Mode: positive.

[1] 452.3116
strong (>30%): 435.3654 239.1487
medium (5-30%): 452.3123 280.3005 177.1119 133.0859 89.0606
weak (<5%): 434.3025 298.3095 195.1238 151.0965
Ion formula probably C22H47NO6P+. This scan alone may not settle the call. RT = 2.6 min

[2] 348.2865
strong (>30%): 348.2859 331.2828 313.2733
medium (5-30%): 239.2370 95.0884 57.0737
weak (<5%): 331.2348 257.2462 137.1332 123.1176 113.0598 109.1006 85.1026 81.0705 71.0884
Tentatively the lipid NAE 18:1 (C20H39NO2, [M+Na]+). Another ion of the same compound would help confirm this. RT = 2.6 min.
Annotated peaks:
  348.2859 C20H39NNaO2+ precursor
  257.2462 C16H33O2+
  239.2370 C16H31O+
  113.0598 C6H9O2+

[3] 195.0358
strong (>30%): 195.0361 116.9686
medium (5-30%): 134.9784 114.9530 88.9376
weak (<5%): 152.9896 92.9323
Likely inorganic or metal-containing ion. RT = 2.5 min

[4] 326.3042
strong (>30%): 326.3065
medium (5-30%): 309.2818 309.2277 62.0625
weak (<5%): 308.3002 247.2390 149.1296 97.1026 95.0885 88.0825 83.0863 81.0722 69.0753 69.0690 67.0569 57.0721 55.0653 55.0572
Composition C20H40NO2+; not identified further. This scan alone may not settle the call. RT = 2.6 min

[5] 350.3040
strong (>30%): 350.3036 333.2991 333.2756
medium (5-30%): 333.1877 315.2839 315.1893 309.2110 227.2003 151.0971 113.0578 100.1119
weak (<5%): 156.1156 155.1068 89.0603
Ion formula probably C22H40NO2+. RT = 2.6 min

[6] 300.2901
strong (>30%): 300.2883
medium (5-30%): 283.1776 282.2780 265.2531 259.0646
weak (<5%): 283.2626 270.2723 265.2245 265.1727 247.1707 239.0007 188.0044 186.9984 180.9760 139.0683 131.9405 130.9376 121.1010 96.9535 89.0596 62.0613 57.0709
Composition C18H38NO2+; not identified further. RT = 2.5 min

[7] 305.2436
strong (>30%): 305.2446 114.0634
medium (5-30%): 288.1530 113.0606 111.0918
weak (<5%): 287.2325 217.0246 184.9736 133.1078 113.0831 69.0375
Composition C18H34NaO2+; not identified further. Another ion of the same compound would help confirm this. RT = 2.5 min

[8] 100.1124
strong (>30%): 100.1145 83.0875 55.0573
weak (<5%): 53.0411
Composition C6H14N+; not identified further. RT = 2.5 min

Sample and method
Sample origin: Mus musculus
Sample metadata: treatment: high-fat diet (54% kcal lard); material: sciatic nerve; genotype: wild type; method: QTOF positive mode; strain: BKS (C57BLKS/J); time: 36 weeks of age
Project: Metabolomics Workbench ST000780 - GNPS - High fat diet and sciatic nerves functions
